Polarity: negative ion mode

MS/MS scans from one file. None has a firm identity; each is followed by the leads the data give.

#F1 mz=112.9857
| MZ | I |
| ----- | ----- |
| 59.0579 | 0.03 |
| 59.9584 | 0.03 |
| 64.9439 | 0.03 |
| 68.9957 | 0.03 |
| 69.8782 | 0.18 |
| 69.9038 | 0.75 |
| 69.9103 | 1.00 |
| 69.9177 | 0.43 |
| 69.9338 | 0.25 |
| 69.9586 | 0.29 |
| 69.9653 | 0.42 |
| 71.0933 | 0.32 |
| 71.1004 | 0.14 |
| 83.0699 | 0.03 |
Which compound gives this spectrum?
Best ion formula, uncertain: C2F3O2-. Much of the strong signal is not assigned to this ion.

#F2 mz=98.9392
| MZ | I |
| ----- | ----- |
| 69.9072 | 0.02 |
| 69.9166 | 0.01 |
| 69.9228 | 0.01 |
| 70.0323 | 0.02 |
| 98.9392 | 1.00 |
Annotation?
Likely inorganic or metal-containing ion. Confidence 0.65.

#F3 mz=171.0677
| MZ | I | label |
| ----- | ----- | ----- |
| 65.0142 | 0.48 | C3HN2- |
| 69.0092 | 0.05 |  |
| 70.0289 | 0.05 |  |
| 83.0251 | 0.08 |  |
| 89.0146 | 0.10 |  |
| 99.9261 | 0.05 |  |
| 103.9566 | 0.02 |  |
| 105.0459 | 0.12 | C6H5N2- (C3H2N2 lost) |
| 106.0411 | 0.41 | C5H4N3- (C4H3N lost) |
| 126.8817 | 0.12 |  |
| 129.0460 | 0.26 | C8H5N2- (CH2N2 lost) |
| 130.0411 | 0.84 | C7H4N3- (C2H3N lost) |
| 131.0361 | 0.03 |  |
| 144.0567 | 0.33 | C8H6N3- (HCN lost) |
| 171.0681 | 1.00 | C9H7N4- precursor |
Identity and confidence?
Best ion formula, uncertain: C9H7N4-. The call may need more than this one scan. Confidence 0.84.
Candidates for C9H8N4 [M-H]-, with the chance of each: 2-(2-phenylhydrazinyl)propanedinitrile, N#CC(C#N)NNc1ccccc1: 0.14; CC(CC(C#N)C#N)C(C#N)C#N (in silico): 0.05; 2-ethylpropane-1,1,3,3-tetracarbonitrile, CCC(C(C#N)C#N)C(C#N)C#N: 0.04; other: 0.77

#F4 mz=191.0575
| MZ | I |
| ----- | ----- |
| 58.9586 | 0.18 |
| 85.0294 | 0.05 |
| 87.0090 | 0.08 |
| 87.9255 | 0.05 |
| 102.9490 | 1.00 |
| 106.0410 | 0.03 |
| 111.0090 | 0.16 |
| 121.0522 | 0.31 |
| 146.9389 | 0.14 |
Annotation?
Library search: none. No formula scored well.

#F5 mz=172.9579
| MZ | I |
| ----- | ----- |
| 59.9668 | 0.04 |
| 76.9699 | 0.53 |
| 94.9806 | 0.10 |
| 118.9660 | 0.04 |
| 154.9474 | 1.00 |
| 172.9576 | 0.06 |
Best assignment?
Likely inorganic or metal-containing ion. Confidence 0.80.

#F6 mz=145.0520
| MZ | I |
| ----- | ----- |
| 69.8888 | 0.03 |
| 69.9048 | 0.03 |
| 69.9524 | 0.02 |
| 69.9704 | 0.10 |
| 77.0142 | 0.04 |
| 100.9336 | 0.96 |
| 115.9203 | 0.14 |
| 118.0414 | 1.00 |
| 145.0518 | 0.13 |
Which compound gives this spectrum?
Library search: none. No formula scored well. Mass differences fit HCN to 118.0414.

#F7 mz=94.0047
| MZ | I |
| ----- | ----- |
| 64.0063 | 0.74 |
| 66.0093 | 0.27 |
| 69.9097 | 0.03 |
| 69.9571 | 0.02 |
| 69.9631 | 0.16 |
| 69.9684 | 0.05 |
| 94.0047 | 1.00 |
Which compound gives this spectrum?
Ion formula C3N3O-; adduct and structure open.

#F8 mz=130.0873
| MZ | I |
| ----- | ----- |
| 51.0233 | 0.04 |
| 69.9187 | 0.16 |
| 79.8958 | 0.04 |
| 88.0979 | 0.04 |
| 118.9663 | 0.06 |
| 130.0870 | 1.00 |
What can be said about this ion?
Ion formula C6H12NO2-; adduct and structure open.

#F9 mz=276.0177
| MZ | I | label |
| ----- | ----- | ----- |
| 73.0482 | 0.03 |  |
| 102.9485 | 0.13 |  |
| 130.0874 | 0.04 |  |
| 186.0218 | 1.00 |  |
| 230.0119 | 0.80 | C8H8NO5S- (CH2O2 lost) |
| 232.0281 | 0.21 | C8H10NO5S- (CO2 lost) |
| 243.7448 | 0.03 |  |
| 248.0000 | 0.06 |  |
| 248.0227 | 0.87 | C8H10NO6S- (CO lost) |
| 276.0172 | 0.04 | C9H10NO7S- precursor |
Which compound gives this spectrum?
Best ion formula, uncertain: C9H10NO7S-. Confidence 0.67.

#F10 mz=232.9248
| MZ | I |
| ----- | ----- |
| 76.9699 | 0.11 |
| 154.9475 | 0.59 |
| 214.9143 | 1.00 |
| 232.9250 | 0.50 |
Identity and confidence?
Likely inorganic or metal-containing ion. Confidence 0.80.

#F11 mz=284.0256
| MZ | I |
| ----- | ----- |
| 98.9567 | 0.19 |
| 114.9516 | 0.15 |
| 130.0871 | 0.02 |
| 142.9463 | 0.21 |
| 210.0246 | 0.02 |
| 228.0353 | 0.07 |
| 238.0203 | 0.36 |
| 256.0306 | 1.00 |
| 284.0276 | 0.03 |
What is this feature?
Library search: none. Tentative formulas, best first: C7H10NO11- 0.55; C10H13Cl2FNO3- 0.24. Under C7H10NO11-: assigned ions: 256.0306 C6H10NO10-, 238.0203 C6H8NO9-, 228.0353 C5H10NO9-. Mass differences fit CO to 256.0306, CH2O2 to 238.0203.

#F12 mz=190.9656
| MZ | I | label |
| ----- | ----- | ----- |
| 55.0182 | 0.07 | C3H3O- |
| 57.0340 | 0.03 |  |
| 58.9583 | 0.09 |  |
| 67.0182 | 0.04 |  |
| 69.8987 | 0.09 |  |
| 79.9569 | 0.10 |  |
| 80.9166 | 0.36 |  |
| 83.0137 | 0.50 | C4H3O2- |
| 85.0290 | 0.10 |  |
| 87.0084 | 0.28 | C3H3O3- |
| 87.9255 | 0.02 |  |
| 102.9486 | 0.38 |  |
| 111.0085 | 1.00 | C5H3O3- (SO3 lost) |
| 145.8904 | 0.02 |  |
| 146.8978 | 0.05 |  |
| 146.9383 | 0.07 |  |
| 162.8937 | 0.05 |  |
| 190.9651 | 0.08 | C5H3O6S- precursor |
What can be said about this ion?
Best ion formula, uncertain: C5H3O6S-. The call may need more than this one scan. Confidence 0.84.

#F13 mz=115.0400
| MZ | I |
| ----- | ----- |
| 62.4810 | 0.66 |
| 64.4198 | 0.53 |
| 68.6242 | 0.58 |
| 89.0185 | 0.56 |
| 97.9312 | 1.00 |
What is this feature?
Best ion formula, uncertain: C5H7O3-.

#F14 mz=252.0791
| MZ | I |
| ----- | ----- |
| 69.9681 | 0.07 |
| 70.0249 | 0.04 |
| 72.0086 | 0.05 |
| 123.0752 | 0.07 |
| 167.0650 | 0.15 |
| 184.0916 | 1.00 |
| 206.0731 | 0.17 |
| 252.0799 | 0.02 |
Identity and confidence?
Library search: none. No formula scored well. Mass differences fit CH2O2 to 206.0731.

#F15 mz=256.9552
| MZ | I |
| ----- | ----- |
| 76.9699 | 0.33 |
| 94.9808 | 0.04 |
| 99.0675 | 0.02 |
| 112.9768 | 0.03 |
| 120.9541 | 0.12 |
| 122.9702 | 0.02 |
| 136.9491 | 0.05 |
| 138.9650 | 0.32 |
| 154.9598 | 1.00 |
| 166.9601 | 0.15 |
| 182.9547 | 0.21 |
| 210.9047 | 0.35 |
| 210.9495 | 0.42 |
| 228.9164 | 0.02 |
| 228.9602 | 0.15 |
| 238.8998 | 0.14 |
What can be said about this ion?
Likely inorganic or metal-containing ion. Confidence 0.80.

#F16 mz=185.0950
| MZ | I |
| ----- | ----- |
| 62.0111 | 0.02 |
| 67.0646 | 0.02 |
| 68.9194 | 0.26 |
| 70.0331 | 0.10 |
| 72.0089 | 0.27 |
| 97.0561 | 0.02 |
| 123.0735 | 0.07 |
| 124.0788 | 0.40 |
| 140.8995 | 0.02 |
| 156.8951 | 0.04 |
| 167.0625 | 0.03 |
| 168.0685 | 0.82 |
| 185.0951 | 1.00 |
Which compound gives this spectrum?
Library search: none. No formula scored well. Mass differences fit NH3 to 168.0685.

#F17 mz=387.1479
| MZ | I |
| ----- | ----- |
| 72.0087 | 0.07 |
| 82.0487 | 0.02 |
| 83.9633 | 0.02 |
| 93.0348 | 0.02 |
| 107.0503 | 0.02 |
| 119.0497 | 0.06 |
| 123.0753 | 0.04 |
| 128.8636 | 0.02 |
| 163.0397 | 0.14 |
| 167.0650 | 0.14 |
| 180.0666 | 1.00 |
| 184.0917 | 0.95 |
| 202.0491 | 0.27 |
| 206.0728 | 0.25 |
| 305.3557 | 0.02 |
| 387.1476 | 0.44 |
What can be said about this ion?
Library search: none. No formula scored well.

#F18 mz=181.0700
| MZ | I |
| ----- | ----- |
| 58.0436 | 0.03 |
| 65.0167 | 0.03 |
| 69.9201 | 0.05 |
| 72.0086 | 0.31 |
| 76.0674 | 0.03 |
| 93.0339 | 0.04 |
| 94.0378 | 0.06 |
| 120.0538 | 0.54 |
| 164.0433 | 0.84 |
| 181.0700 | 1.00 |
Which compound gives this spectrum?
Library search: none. No formula scored well. Mass differences fit NH3 to 164.0433.

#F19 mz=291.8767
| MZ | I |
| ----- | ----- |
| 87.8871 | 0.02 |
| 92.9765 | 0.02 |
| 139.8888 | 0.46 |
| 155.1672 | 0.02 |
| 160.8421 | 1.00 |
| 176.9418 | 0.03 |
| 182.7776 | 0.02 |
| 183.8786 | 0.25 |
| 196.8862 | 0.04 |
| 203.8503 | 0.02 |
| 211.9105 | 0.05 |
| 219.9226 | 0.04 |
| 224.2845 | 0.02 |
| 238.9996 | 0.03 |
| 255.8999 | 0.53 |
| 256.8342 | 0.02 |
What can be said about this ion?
Likely inorganic or metal-containing ion. Confidence 0.80.

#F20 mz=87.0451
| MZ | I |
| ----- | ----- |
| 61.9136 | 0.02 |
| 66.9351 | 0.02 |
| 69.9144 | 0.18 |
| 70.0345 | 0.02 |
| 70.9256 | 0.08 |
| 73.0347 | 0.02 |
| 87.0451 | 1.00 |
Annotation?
Best ion formula, uncertain: C4H7O2-.

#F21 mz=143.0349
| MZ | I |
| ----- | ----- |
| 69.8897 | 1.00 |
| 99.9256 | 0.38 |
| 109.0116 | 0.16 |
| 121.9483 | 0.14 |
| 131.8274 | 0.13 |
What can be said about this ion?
Best ion formula, uncertain: C6H7O4-. Much of the strong signal is not assigned to this ion.

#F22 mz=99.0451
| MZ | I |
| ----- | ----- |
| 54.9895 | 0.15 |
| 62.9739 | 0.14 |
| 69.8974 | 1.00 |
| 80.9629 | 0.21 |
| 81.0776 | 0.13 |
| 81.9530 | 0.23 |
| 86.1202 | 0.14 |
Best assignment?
Best ion formula, uncertain: C5H7O2-.
